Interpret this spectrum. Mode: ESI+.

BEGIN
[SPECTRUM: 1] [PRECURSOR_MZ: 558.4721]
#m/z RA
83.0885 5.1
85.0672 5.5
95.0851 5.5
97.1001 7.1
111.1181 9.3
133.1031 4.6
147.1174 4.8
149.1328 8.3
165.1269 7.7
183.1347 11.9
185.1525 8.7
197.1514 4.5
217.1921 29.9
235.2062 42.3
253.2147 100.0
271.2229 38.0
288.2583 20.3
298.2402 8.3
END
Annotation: Best ion formula, uncertain: C32H64NO6+. It comes off at 435 s.
Peak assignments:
- m/z 298.2402 C17H32NO3+
- m/z 253.2147 C16H29O2+
- m/z 235.2062 C16H27O+
- m/z 185.1525 C11H21O2+
- m/z 165.1269 C11H17O+
- m/z 149.1328 C11H17+
- m/z 147.1174 C11H15+
- m/z 133.1031 C10H13+
- m/z 111.1181 C8H15+
- m/z 97.1001 C7H13+
- m/z 95.0851 C7H11+
Ranked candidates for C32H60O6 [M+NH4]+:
- Malyngolide dimer, CCCCCCCCCC1(CO)CCC(C)C(=O)OC(CO)(CCCCCCCCC)CCC(C)C(=O)O1: 13%
- not listed: 87%

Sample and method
Source given for the study: unidentified soil organisms
Instrument: TripleTOF 5600
Study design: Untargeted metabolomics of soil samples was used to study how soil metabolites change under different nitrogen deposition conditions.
Method: positive mode, TripleTOF 5600
Material: soil
Study: Nitrogen deposition soil samples
